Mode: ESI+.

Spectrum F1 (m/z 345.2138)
84.0808[12%] C5H10N+; 86.0966[100%] C5H12N+; 98.0964[7%] C6H12N+; 142.0863[10%] C7H12NO2+; 159.1130[9%] C7H15N2O2+ (C8H14N2O3 lost); 215.1028[8%] C9H15N2O4+ (C6H14N2O lost); 228.1356[14%]; 232.1300[8%] C9H18N3O4+ (C6H11NO lost)
254.1607[7%]; 283.0850[16%]
What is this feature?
Tentatively Ile-Asn-Val, CCC(C)C(N)C(=O)NC(CC(N)=O)C(=O)NC(C(=O)O)C(C)C or a related isomer (C15H28N4O5, [M+H]+). A better scan would help confirm this. RT = 2.1 min.
Chance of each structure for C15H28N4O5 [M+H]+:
Ile-Asn-Val, CCC(C)C(N)C(=O)NC(CC(N)=O)C(=O)NC(C(=O)O)C(C)C: 31%
Leu-Asn-Val, CC(C)CC(N)C(=O)NC(CC(N)=O)C(=O)NC(C(=O)O)C(C)C: 6%
not listed: 63%

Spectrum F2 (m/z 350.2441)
72.0809[2%]; 107.0491[13%] C7H7O+; 128.1072[3%]; 135.8812[2%]; 142.9390[3%]; 149.0594[7%] C9H9O2+; 206.1176[100%] C12H16NO2+ (C7H16N2O lost); 207.1217[2%]
267.0972[2%]; 350.2442[62%] C19H32N3O3+ (precursor)
Annotation?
Likely formula C19H31N3O3 ([M+H]+, ion C19H32N3O3+). RT = 2.2 min.
Chance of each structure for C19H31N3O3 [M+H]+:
CCC(=O)NCCCCNCCCNC(=O)CCc1ccc(O)cc1 (in silico): 17%
not listed: 83%

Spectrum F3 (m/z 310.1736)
146.0271[9%]; 154.0839[9%] C6H13NNaO2+ (C7H12N2O2 lost); 189.8023[7%]; 197.0890[56%] C7H14N2NaO3+ (C6H11NO lost); 261.9585[9%]; 293.8578[8%]; 310.1744[100%] C13H25N3NaO4+ (precursor)
Best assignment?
Likely formula C13H25N3O4 ([M+Na]+, ion C13H25N3NaO4+). A better scan would help confirm this. RT = 2.2 min

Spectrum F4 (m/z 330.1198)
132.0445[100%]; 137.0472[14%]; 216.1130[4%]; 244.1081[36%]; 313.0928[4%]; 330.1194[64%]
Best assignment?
Formula: undetermined. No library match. RT = 2.2 min

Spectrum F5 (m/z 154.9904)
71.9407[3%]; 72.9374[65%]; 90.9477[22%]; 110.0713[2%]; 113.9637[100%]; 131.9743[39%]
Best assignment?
Reads as inorganic or metal-containing ion. RT = 2.2 min

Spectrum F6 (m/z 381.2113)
151.0479[5%] C5H8N2NaO2+; 152.0321[4%] C5H7NNaO3+; 169.0580[26%] C5H10N2NaO3+; 179.0428[14%] C6H8N2NaO3+; 180.0266[4%]; 237.8402[3%]; 264.1320[4%]; 282.1423[100%] C11H21N3NaO4+ (C5H9NO lost)
283.1442[4%]; 381.2112[73%] C16H30N4NaO5+ (precursor)
Which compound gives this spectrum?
Tentative composition C16H30N4NaO5+. A better scan would help confirm this. RT = 2.2 min

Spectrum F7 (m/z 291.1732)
80.8976[3%]; 84.0809[37%] C5H10N+; 98.0966[14%] C6H12N+ (C7H15NO3S lost); 132.0842[100%] C6H14NS+ (C7H13NO3 lost); 241.1606[3%]; 291.1721[12%] C13H27N2O3S+ (precursor)
Which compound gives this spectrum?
Likely formula C13H26N2O3S ([M+H]+, ion C13H27N2O3S+). Class: Carboxylic acids and derivatives. RT = 2.2 min

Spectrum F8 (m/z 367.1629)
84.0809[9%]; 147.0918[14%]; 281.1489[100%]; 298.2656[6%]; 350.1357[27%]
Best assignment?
Losses from the precursor: NH3 to 350.1357. Ranked ion formulas (unconfirmed): C19H24N2NaO4+ (90% of fragment height); C16H28KN2O5+ (90% of fragment height); C16H23N4O6+ (90% of fragment height). Top candidate: [M+Na]+ of C19H24N2O4. Under C19H24N2NaO4+: main product ions: 350.1357 C19H21NNaO4+, 281.1489 C14H21N2O4+, 147.0918 C9H11N2+, 84.0809 C5H10N+. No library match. RT = 2.2 min

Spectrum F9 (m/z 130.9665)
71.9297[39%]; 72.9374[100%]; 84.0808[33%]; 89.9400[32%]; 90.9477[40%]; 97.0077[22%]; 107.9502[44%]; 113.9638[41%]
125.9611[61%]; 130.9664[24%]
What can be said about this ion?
Reads as inorganic or metal-containing ion. RT = 2.3 min

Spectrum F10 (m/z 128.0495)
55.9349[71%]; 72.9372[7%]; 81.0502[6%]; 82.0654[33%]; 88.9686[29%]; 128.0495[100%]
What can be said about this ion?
Ion formula C9H6N+; adduct and structure open. Another ion of the same compound would help confirm this. Some main peaks are unassigned, so the spectrum may be mixed. RT = 2.3 min

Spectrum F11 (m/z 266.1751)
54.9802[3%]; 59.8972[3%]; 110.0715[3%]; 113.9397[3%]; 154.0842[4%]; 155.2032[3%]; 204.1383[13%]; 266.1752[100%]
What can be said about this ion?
Likely formula C15H23NO3 ([M+H]+, ion C15H24NO3+). RT = 2.3 min

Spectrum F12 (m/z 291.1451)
70.0654[100%] C4H8N+; 112.0869[54%] C5H10N3+ (C9H9NO3 lost); 291.1447[13%] C14H19N4O3+ (precursor)
Annotation?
Tentative composition C14H19N4O3+. A better scan would help confirm this. RT = 2.3 min

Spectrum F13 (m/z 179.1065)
58.0655[2%]; 91.0541[2%] C7H7+ (C4H8O2 lost); 95.0491[2%] C6H7O+ (C5H8O lost); 101.9151[2%]; 119.0489[8%] C8H7O+ (C3H8O lost); 119.0859[2%] C9H11+ (C2H4O2 lost); 151.0753[2%] C9H11O2+ (C2H4 lost); 151.1110[2%] C10H15O+ (CO lost)
155.9749[2%]; 179.1066[100%] C11H15O2+ (precursor)
Annotation?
Likely formula C11H14O2 ([M+H]+, ion C11H15O2+). RT = 2.4 min

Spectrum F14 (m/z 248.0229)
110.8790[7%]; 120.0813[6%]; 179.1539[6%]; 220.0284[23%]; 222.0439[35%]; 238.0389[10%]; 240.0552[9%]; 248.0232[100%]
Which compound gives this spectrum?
Probably not a sample metabolite as such: calcium adduct ion, CaC10H10NO4+. RT = 2.4 min

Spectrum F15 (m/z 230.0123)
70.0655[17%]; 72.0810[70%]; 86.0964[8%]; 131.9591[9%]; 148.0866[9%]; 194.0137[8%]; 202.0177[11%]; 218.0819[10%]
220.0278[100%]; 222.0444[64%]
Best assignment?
Losses from the precursor: CO to 202.0177. Formula: undetermined. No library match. RT = 2.4 min

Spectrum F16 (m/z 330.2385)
60.9406[4%]; 72.0812[81%] C4H10N+; 86.0966[91%] C5H12N+; 91.9108[5%]; 185.1648[100%] C10H21N2O+ (C6H11NO3 lost); 213.1601[34%] C11H21N2O2+ (C5H11NO2 lost); 231.1705[6%] C11H23N2O3+ (C5H9NO lost)
Which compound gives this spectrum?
Likely formula C16H31N3O4 ([M+H]+, ion C16H32N3O4+). RT = 2.5 min.
Chance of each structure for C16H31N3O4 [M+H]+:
Leu-Val-Val, CC(C)CC(N)C(=O)NC(C(=O)NC(C(=O)O)C(C)C)C(C)C: 11%
Ile-Val-Val, CCC(C)C(N)C(=O)NC(C(=O)NC(C(=O)O)C(C)C)C(C)C: 5%
Val-Ile-Val, CCC(C)C(NC(=O)C(N)C(C)C)C(=O)NC(C(=O)O)C(C)C: 5%
Val-Leu-Val, CC(C)CC(NC(=O)C(N)C(C)C)C(=O)NC(C(=O)O)C(C)C: 3%
not listed: 76%

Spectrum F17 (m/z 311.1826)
53.9838[1%]; 70.0653[1%]; 95.9365[1%]; 263.1609[9%] C14H24NaO3+ (CH4O2 lost); 293.1717[18%] C15H26NaO4+ (H2O lost); 311.1815[100%] C15H28NaO5+ (precursor)
What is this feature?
Tentative composition C15H28NaO5+. RT = 2.6 min

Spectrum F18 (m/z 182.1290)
126.0662[20%] C5H8N3O+ (C4H8 lost); 136.0758[18%] C8H10NO+ (CH6N2 lost); 139.0739[21%] C6H9N3O+•; 164.0703[7%]; 182.1289[100%] C9H16N3O+ (precursor)
Annotation?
Tentative composition C9H16N3O+. RT = 2.6 min

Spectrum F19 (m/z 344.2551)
59.0112[5%]; 72.0812[39%] C4H10N+; 84.0446[6%] C4H6NO+; 86.0965[100%] C5H12N+; 91.9113[13%]; 185.1647[74%] C10H21N2O+ (C7H13NO3 lost); 213.1601[13%] C11H21N2O2+ (C6H13NO2 lost); 261.9971[6%]
Which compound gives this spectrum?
Tentatively Val-Leu-Ile, CCC(C)C(NC(=O)C(CC(C)C)NC(=O)C(N)C(C)C)C(=O)O or a related isomer (C17H33N3O4, [M+H]+). Class: Polypeptides. RT = 2.8 min.
Chance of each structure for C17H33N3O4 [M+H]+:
Val-Ile-Ile, CCC(C)C(NC(=O)C(NC(=O)C(N)C(C)C)C(C)CC)C(=O)O: 6%
Val-Ile-Leu, CCC(C)C(NC(=O)C(N)C(C)C)C(=O)NC(CC(C)C)C(=O)O: 4%
Val-Leu-Ile, CCC(C)C(NC(=O)C(CC(C)C)NC(=O)C(N)C(C)C)C(=O)O: 3%
not listed: 87%

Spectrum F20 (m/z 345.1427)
72.0811[9%] C4H10N+; 84.9110[5%]; 86.0966[17%] C5H12N+; 128.1143[4%]; 185.1651[6%]; 204.0630[36%] C9H11NNaO3+ (C7H11NO2 lost); 221.1903[5%]; 232.9295[4%]
293.3587[5%]; 345.1422[100%] C16H22N2NaO5+ (precursor)
Identity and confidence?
Tentative composition C16H22N2NaO5+. A better scan would help confirm this. RT = 2.9 min

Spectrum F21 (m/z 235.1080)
147.0916[17%] C9H11N2+ (C3H4O3 lost); 161.1074[5%] C10H13N2+ (C2H2O3 lost); 173.0709[4%] C10H9N2O+ (C2H6O2 lost); 189.1022[16%] C11H13N2O+ (CH2O2 lost); 191.0815[67%] C10H11N2O2+ (C2H4O lost); 192.0851[3%]; 217.0974[84%] C12H13N2O2+ (H2O lost); 218.1001[4%]
235.1078[100%] C12H15N2O3+ (precursor)
Annotation?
[M+H]+ of C12H14N2O3; best candidate, uncertain: 4-(2-hydroxyethyl)-6,7-dimethyl-1H-quinoxaline-2,3-dione, Cc1cc2[nH]c(=O)c(=O)n(CCO)c2cc1C. RT = 2.9 min.
Chance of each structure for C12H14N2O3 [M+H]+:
4-(2-hydroxyethyl)-6,7-dimethyl-1H-quinoxaline-2,3-dione, Cc1cc2[nH]c(=O)c(=O)n(CCO)c2cc1C: 56%
not listed: 44%

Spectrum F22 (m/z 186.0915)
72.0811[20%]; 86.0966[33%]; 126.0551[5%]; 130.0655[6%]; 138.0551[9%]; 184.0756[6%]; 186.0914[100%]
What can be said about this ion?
Ion formula C12H12NO+; adduct and structure open. A better scan would help confirm this. RT = 2.9 min

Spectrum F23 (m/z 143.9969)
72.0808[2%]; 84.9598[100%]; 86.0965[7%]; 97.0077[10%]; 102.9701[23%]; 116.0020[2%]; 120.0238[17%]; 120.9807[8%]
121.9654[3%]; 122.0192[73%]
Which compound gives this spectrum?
Reads as inorganic or metal-containing ion. A better scan would help confirm this. RT = 2.9 min

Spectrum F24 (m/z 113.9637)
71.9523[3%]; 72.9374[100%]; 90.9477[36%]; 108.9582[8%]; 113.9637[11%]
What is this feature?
Probably not a sample metabolite as such: iron adduct ion, FeC2H4NO+. RT = 3.0 min

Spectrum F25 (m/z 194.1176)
58.0656[19%] C3H8N+ (C8H8O2 lost); 107.0494[2%]; 135.0441[69%] C8H7O2+ (C3H9N lost); 138.1273[3%]; 166.1224[2%]; 194.1176[100%] C11H16NO2+ (precursor)
Identity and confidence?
[M]+ of C11H16NO2; best candidate, uncertain: (4-carboxyphenyl)methyl-trimethylazanium, C[N+](C)(C)Cc1ccc(C(=O)O)cc1. RT = 3.0 min.
Chance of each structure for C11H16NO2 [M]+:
(4-carboxyphenyl)methyl-trimethylazanium, C[N+](C)(C)Cc1ccc(C(=O)O)cc1: 58%
(3-carboxyphenyl)methyl-trimethylazanium, C[N+](C)(C)Cc1cccc(C(=O)O)c1: 6%
not listed: 36%

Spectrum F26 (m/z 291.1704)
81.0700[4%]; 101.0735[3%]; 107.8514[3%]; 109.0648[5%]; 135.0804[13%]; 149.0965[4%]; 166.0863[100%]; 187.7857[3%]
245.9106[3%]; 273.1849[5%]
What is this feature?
Ranked ion formulas (unconfirmed): C16H23N2O3+ (70% of fragment height). Top candidate: [M+H]+ of C16H22N2O3. Under C16H23N2O3+: fragments: 166.0863 C9H12NO2+, 135.0804 C9H11O+, 109.0648 C7H9O+. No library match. RT = 3.0 min

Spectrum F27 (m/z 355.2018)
60.0812[21%] C3H10N+; 84.0810[6%] C5H10N+; 103.0545[5%] C8H7+; 105.0699[15%] C8H9+; 120.0809[20%] C8H10N+; 131.0490[7%] C9H7O+; 132.8219[4%]; 146.0597[38%] C9H8NO+
166.0856[6%] C9H12NO2+ (C12H15NO lost); 355.2026[100%] C21H27N2O3+ (precursor)
What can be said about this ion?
Likely formula C21H27N2O3 ([M]+, ion C21H27N2O3+). Class: Carboxylic acids and derivatives. RT = 3.1 min.
Chance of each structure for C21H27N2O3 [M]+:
C[N+](C)(C)C(Cc1ccccc1)C(=O)NC(Cc1ccccc1)C(=O)O (in silico): 22%
not listed: 78%

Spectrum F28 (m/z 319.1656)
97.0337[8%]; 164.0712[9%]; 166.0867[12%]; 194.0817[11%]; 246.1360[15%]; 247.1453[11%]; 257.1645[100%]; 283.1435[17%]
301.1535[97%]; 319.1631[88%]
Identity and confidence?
Ranked ion formulas (unconfirmed): C17H23N2O4+ (89% of fragment height). Top candidate: [M+H]+ of C17H22N2O4. Under C17H23N2O4+: fragments: 301.1535 C17H21N2O3+, 283.1435 C17H19N2O2+, 257.1645 C16H21N2O+, 247.1453 C14H19N2O2+, 194.0817 C10H12NO3+, 166.0867 C9H12NO2+, 164.0712 C9H10NO2+. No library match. RT = 3.1 min

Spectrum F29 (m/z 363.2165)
59.0263[3%]; 89.9210[3%]; 105.0699[19%] C8H9+; 147.1167[29%] C11H15+; 193.1222[100%] C12H17O2+ (C9H14O3 lost); 218.8301[4%]; 363.2185[54%] C21H31O5+ (precursor)
Annotation?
Likely formula C21H30O5 ([M+H]+, ion C21H31O5+). RT = 3.1 min

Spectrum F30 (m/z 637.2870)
140.0707[44%] C7H10NO2+; 148.0757[26%] C9H10NO+; 164.0707[49%] C9H10NO2+; 166.0863[85%] C9H12NO2+; 311.1385[100%] C18H19N2O3+; 312.1452[24%] C15H22NO6+; 313.1532[58%] C18H21N2O3+; 337.1172[31%] C19H17N2O4+
339.1341[37%] C19H19N2O4+; 452.2179[71%] C25H30N3O5+ (C8H11NO4 lost)
What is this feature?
Tentative composition C33H41N4O9+. A better scan would help confirm this. RT = 3.1 min

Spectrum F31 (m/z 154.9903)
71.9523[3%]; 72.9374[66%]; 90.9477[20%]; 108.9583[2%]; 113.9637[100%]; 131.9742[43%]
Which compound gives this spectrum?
Reads as inorganic or metal-containing ion. RT = 3.2 min

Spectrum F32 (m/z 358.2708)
86.0966[100%] C5H12N+; 116.0650[3%]; 148.0975[3%]; 199.1804[41%] C11H23N2O+ (C7H13NO3 lost); 227.1759[13%] C12H23N2O2+ (C6H13NO2 lost); 245.1865[4%] C12H25N2O3+ (C6H11NO lost)
What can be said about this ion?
Likely formula C18H35N3O4 ([M+H]+, ion C18H36N3O4+). RT = 3.2 min.
Chance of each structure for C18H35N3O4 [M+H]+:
Leu-leu-leu, CC(C)CC(N)C(=O)NC(CC(C)C)C(=O)NC(CC(C)C)C(=O)O: 15%
Ile-Ile-Ile, CCC(C)C(N)C(=O)NC(C(=O)NC(C(=O)O)C(C)CC)C(C)CC: 4%
not listed: 81%

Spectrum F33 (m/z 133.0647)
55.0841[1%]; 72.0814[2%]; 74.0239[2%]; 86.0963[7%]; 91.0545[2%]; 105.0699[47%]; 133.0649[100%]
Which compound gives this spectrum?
Losses from the precursor: CO to 105.0699. Small ions: 105.0699 C8H9+, 91.0545 C7H7+, 86.0963 C5H12N+. Formula: undetermined. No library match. RT = 3.3 min

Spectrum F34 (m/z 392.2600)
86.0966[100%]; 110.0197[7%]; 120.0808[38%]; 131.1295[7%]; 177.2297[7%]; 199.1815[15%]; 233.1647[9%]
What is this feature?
Small ions: 131.1295 C5H15N4+, 120.0808 C8H10N+, 86.0966 C5H12N+. Formula: undetermined. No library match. RT = 3.3 min

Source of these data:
Organism or sample type: Mus musculus
Instrument: Q Exactive
Latitude and longitude as deposited: 40.10 N, 107.25 W
Social defeat: SD
Setting: chronic disruption of rhythms
Method: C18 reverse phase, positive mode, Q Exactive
Time: day -1
Material: feces
Strain: C57BL/6N
Treatment: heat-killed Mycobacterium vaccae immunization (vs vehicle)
Study: ONR Primary - Stool
MassIVE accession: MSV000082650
